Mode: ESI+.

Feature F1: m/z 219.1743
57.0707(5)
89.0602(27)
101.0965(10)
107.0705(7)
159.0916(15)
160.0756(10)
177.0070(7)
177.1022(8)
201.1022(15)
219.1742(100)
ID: Best ion formula, uncertain: C15H23O+. RT 23.3 min.

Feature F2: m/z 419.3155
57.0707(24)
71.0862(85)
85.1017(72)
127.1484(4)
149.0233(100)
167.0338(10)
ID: Likely formula C26H42O4 ([M+H]+, ion C26H43O4+). Class: Benzene and substituted derivatives. RT 23.4 min.
Fragment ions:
57.0707 = C4H9+
71.0862 = C5H11+
85.1017 = C6H13+
149.0233 = C8H5O3+
167.0338 = C8H7O4+
Candidates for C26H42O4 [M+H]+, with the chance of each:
30% Diisononyl phthalate, CC(C)CCCCCCOC(=O)c1ccccc1C(=O)OCCCCCCC(C)C
5% Bis(3,5,5-trimethylhexyl) phthalate, CC(CCOC(=O)c1ccccc1C(=O)OCCC(C)CC(C)(C)C)CC(C)(C)C
3% bis(2,4-dimethylheptyl) benzene-1,2-dicarboxylate, CCCC(C)CC(C)COC(=O)c1ccccc1C(=O)OCC(C)CC(C)CCC
62% something else

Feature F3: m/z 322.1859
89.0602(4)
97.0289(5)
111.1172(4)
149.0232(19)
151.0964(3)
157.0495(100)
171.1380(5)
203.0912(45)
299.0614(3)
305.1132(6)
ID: Likely formula C14H24O7 ([M+NH4]+, ion C14H28NO7+). RT 23.6 min.
Fragment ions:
97.0289 = C5H5O2+
111.1172 = C8H15+
149.0232 = C8H5O3+ (loss of C6H23NO4)
157.0495 = C7H9O4+ (loss of C7H19NO3)
171.1380 = C10H19O2+ (loss of C4H9NO5)
203.0912 = C9H15O5+ (loss of C5H13NO2)
Candidates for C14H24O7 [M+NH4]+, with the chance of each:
14% CCCCOC(=O)CC(O)(CC(=O)OCC)C(=O)OCC
7% triethyl 2-ethoxypropane-1,2,3-tricarboxylate, CCOC(=O)CC(CC(=O)OCC)(OCC)C(=O)OCC
5% diethyl 2-(diethoxymethyl)-3-formylbutanedioate, CCOC(=O)C(C=O)C(C(=O)OCC)C(OCC)OCC
74% something else

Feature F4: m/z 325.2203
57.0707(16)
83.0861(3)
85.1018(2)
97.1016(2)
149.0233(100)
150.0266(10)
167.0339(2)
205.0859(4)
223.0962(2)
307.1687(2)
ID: Best ion formula, uncertain: C18H30NO4+. What was isolated is the M+1 isotope of that ion. RT 24.1 min.

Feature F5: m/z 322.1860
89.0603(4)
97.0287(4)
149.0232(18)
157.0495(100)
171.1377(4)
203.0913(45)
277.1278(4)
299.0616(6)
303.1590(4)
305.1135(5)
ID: Likely formula C14H24O7 ([M+NH4]+, ion C14H28NO7+). RT 24.1 min.
Fragment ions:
149.0232 = C8H5O3+ (loss of C6H23NO4)
157.0495 = C7H9O4+ (loss of C7H19NO3)
203.0913 = C9H15O5+ (loss of C5H13NO2)
Candidates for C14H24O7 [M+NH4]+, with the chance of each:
14% CCCCOC(=O)CC(O)(CC(=O)OCC)C(=O)OCC
7% triethyl 2-ethoxypropane-1,2,3-tricarboxylate, CCOC(=O)CC(CC(=O)OCC)(OCC)C(=O)OCC
5% diethyl 2-(diethoxymethyl)-3-formylbutanedioate, CCOC(=O)C(C=O)C(C(=O)OCC)C(OCC)OCC
74% something else

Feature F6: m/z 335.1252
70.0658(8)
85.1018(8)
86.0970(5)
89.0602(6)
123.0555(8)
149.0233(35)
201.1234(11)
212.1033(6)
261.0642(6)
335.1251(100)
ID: Fragments with one fitting formula: 123.0555 C6H7N2O+, 89.0602 C4H9O2+, 86.0970 C5H12N+, 85.1018 C6H13+, 70.0658 C4H8N+. RT 24.3 min.

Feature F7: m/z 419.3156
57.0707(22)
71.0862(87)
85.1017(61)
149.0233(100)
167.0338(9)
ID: Likely formula C26H42O4 ([M+H]+, ion C26H43O4+). Class: Benzene and substituted derivatives. RT 24.3 min.
Fragment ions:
57.0707 = C4H9+
71.0862 = C5H11+
85.1017 = C6H13+
149.0233 = C8H5O3+
167.0338 = C8H7O4+
Candidates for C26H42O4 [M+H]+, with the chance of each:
30% Diisononyl phthalate, CC(C)CCCCCCOC(=O)c1ccccc1C(=O)OCCCCCCC(C)C
5% Bis(3,5,5-trimethylhexyl) phthalate, CC(CCOC(=O)c1ccccc1C(=O)OCCC(C)CC(C)(C)C)CC(C)(C)C
3% bis(2,4-dimethylheptyl) benzene-1,2-dicarboxylate, CCCC(C)CC(C)COC(=O)c1ccccc1C(=O)OCC(C)CC(C)CCC
62% something else

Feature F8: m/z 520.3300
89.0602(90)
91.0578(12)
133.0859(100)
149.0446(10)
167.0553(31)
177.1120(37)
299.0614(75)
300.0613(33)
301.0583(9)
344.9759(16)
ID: Fragments with one fitting formula: 133.0859 C6H13O3+, 89.0602 C4H9O2+. RT 24.4 min.

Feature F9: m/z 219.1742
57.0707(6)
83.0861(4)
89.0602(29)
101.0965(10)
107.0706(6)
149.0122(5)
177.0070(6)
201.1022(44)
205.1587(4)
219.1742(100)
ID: Best ion formula, uncertain: C15H23O+. RT 24.4 min.

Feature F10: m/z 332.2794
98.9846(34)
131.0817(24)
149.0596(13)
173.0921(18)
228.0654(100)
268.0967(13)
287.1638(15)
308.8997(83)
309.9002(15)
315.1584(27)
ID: Best ion formula, uncertain: C18H38NO4+. Some main peaks are unassigned, so the spectrum may be mixed. RT 24.5 min.

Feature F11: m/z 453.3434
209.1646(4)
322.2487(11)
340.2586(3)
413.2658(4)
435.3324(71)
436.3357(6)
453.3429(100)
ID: Likely formula C24H44N4O4 ([M+H]+, ion C24H45N4O4+). RT 24.6 min.

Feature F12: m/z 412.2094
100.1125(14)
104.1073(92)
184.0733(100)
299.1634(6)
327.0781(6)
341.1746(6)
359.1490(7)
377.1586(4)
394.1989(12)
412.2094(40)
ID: A weak lead: LPC 9:1;O, C17H34NO8P, [M+H]+. RT 24.7 min.
Fragment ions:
100.1125 = C6H14N+
104.1073 = C5H14NO+
184.0733 = C5H15NO4P+
299.1634 = C12H28O6P+ (loss of C5H7NO2)
341.1746 = C14H30O7P+ (loss of C3H5NO)
394.1989 = C17H33NO7P+ (loss of H2O)
412.2094 = C17H35NO8P+ precursor

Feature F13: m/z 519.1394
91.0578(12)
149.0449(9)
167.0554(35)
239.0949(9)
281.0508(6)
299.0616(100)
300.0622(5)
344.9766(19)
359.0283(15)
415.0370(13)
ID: Likely siloxane background ion. RT 24.7 min.

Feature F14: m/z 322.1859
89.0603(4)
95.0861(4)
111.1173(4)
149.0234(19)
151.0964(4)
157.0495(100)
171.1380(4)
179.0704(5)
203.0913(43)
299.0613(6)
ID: Likely formula C14H24O7 ([M+NH4]+, ion C14H28NO7+). RT 24.9 min.
Fragment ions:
89.0603 = C4H9O2+
111.1173 = C8H15+
149.0234 = C8H5O3+ (loss of C6H23NO4)
157.0495 = C7H9O4+ (loss of C7H19NO3)
203.0913 = C9H15O5+ (loss of C5H13NO2)
Candidates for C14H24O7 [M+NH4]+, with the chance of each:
8% CCCCOC(=O)CC(O)(CC(=O)OCC)C(=O)OCC
7% triethyl 2-ethoxypropane-1,2,3-tricarboxylate, CCOC(=O)CC(CC(=O)OCC)(OCC)C(=O)OCC
5% diethyl 2-(diethoxymethyl)-3-formylbutanedioate, CCOC(=O)C(C=O)C(C(=O)OCC)C(OCC)OCC
80% something else

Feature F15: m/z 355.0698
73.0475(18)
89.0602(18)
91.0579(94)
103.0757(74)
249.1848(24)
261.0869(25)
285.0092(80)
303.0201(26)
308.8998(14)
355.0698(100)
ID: Fragments with one fitting formula: 103.0757 C5H11O2+, 89.0602 C4H9O2+. RT 25.1 min.

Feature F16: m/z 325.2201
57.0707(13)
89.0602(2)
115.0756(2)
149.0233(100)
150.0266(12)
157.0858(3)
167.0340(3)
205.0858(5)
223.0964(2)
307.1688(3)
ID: Likely formula C18H26O4 ([M+NH4]+, ion C18H30NO4+). Class: Benzene and substituted derivatives. What was isolated is the M+1 isotope of that ion. RT 25.1 min.

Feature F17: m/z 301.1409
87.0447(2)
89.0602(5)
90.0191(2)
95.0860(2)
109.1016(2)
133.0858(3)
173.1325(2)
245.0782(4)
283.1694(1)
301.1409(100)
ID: Likely formula C16H22O4 ([M+Na]+, ion C16H22NaO4+). RT 25.2 min.
Fragment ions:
87.0447 = C4H7O2+
95.0860 = C7H11+
109.1016 = C8H13+ (loss of C8H9NaO4)
173.1325 = C13H17+ (loss of C3H5NaO4)
245.0782 = C12H14NaO4+ (loss of C4H8)
301.1409 = C16H22NaO4+ precursor

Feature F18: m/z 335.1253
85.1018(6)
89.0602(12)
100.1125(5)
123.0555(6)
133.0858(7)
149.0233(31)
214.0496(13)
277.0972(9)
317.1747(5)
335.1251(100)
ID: Best ion formula, uncertain: C19H20NaO4+. RT 25.2 min.
Fragment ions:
85.1018 = C6H13+
149.0233 = C8H5O3+ (loss of C11H15NaO)
335.1251 = C19H20NaO4+ precursor

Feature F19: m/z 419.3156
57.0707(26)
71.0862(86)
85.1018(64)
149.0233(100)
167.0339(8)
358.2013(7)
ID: Likely formula C26H42O4 ([M+H]+, ion C26H43O4+). RT 25.3 min.
Fragment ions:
57.0707 = C4H9+
71.0862 = C5H11+
85.1018 = C6H13+
149.0233 = C8H5O3+
167.0339 = C8H7O4+
Candidates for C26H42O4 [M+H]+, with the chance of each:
30% Diisononyl phthalate, CC(C)CCCCCCOC(=O)c1ccccc1C(=O)OCCCCCCC(C)C
5% Bis(3,5,5-trimethylhexyl) phthalate, CC(CCOC(=O)c1ccccc1C(=O)OCCC(C)CC(C)(C)C)CC(C)(C)C
3% bis(2,4-dimethylheptyl) benzene-1,2-dicarboxylate, CCCC(C)CC(C)COC(=O)c1ccccc1C(=O)OCC(C)CC(C)CCC
62% something else

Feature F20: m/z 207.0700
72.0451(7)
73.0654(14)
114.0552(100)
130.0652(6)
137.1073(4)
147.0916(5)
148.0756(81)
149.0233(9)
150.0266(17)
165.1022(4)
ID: Fragments with one fitting formula: 130.0652 C9H8N+, 73.0654 C4H9O+. RT 25.3 min.

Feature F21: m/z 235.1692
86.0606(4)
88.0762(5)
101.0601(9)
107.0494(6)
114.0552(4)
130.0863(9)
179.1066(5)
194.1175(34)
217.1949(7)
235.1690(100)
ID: Likely formula C15H22O2 ([M+H]+, ion C15H23O2+). RT 25.4 min.

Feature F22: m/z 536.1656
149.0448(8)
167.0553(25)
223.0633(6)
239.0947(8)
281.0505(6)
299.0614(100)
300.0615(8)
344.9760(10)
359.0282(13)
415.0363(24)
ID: Likely siloxane background ion. RT 25.4 min.

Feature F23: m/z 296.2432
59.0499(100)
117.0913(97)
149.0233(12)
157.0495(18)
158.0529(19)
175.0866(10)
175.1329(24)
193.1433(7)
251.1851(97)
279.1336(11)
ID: Best ion formula, uncertain: C14H34NO5+. RT 25.7 min.
Fragment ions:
59.0499 = C3H7O+
117.0913 = C6H13O2+ (loss of C8H21NO3)
193.1433 = C9H21O4+ (loss of C5H13NO)
251.1851 = C12H27O5+ (loss of C2H7N)
Candidates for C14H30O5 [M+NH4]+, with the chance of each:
27% CCOCC(C)OCC(C)OCC(C)OCC(C)O
8% 2-[2-[2-(2-ethoxypropoxy)propoxy]propoxy]propan-1-ol, CCOC(C)COC(C)COC(C)COC(C)CO
3% CCOCCCOCCCOCCCOCCCO (in silico)
62% something else

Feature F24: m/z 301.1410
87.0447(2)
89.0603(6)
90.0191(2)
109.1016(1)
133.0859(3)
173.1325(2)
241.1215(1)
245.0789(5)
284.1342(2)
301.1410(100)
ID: Tentatively Dibutyl phthalate, CCCCOC(=O)c1ccccc1C(=O)OCCCC or a related isomer (C16H22O4, [M+Na]+). RT 25.7 min.
Fragment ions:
87.0447 = C4H7O2+
109.1016 = C8H13+ (loss of C8H9NaO4)
173.1325 = C13H17+ (loss of C3H5NaO4)
241.1215 = C14H18NaO2+ (loss of C2H4O2)
245.0789 = C12H14NaO4+ (loss of C4H8)
301.1410 = C16H22NaO4+ precursor
Candidates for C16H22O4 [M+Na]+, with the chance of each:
57% Dibutyl phthalate, CCCCOC(=O)c1ccccc1C(=O)OCCCC
43% something else

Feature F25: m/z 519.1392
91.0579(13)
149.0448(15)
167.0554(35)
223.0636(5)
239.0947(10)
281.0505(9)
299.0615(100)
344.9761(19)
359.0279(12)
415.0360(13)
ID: Likely siloxane background ion. RT 25.8 min.

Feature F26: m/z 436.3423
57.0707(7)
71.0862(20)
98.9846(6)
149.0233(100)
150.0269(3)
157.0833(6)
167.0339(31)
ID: Likely formula C26H42O4 ([M+NH4]+, ion C26H46NO4+). Class: Benzene and substituted derivatives. RT 25.8 min.
Fragment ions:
57.0707 = C4H9+
71.0862 = C5H11+
149.0233 = C8H5O3+
167.0339 = C8H7O4+
Candidates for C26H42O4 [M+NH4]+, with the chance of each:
11% Dinonyl phthalate, CCCCCCCCCOC(=O)c1ccccc1C(=O)OCCCCCCCCC
5% Octyl decyl phthalate, CCCCCCCCCCOC(=O)c1ccccc1C(=O)OCCCCCCCC
4% 1-O-heptyl 2-O-undecyl benzene-1,2-dicarboxylate, CCCCCCCCCCCOC(=O)c1ccccc1C(=O)OCCCCCCC
3% bis(2-ethylheptyl) benzene-1,2-dicarboxylate, CCCCCC(CC)COC(=O)c1ccccc1C(=O)OCC(CC)CCCCC
77% something else

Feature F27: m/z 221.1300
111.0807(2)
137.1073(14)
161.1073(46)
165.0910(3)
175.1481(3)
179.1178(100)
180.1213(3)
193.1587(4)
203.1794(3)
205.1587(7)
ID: Fragments with one fitting formula: 161.1073 C10H13N2+, 137.1073 C8H13N2+. RT 25.9 min.

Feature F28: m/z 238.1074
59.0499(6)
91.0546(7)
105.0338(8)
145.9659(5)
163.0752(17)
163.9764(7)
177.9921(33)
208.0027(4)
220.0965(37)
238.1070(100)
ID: Mass differences fit H2O to 220.0965, C2H5NO2 to 163.0752. Fragments with one fitting formula: 91.0546 C7H7+, 59.0499 C3H7O+. RT 26.2 min.

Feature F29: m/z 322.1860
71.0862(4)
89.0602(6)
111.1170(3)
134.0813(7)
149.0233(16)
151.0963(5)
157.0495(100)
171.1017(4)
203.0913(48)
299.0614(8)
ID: Likely formula C14H24O7 ([M+NH4]+, ion C14H28NO7+). RT 26.2 min.
Fragment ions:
89.0602 = C4H9O2+
149.0233 = C8H5O3+ (loss of C6H23NO4)
151.0963 = C6H15O4+ (loss of C8H13NO3)
157.0495 = C7H9O4+ (loss of C7H19NO3)
203.0913 = C9H15O5+ (loss of C5H13NO2)
Candidates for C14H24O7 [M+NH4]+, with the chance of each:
8% CCCCOC(=O)CC(O)(CC(=O)OCC)C(=O)OCC
7% triethyl 2-ethoxypropane-1,2,3-tricarboxylate, CCOC(=O)CC(CC(=O)OCC)(OCC)C(=O)OCC
5% diethyl 2-(diethoxymethyl)-3-formylbutanedioate, CCOC(=O)C(C=O)C(C(=O)OCC)C(OCC)OCC
80% something else

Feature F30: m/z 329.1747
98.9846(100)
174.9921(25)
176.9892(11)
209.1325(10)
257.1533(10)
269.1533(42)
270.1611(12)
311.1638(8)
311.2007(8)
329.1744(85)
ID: Ion formula C20H25O4+; adduct and structure open. A better scan would help confirm this. RT 26.3 min.

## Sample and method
Source: Aspergillus nidulans
Instrument: Q Exactive
Preparation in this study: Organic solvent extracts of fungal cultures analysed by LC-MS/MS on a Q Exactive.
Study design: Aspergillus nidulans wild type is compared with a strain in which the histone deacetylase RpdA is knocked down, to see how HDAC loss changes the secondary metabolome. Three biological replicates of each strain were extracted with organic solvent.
Extract: organic solvent extract
Genotype: wild type
Strain: FGSC A4
Dataset: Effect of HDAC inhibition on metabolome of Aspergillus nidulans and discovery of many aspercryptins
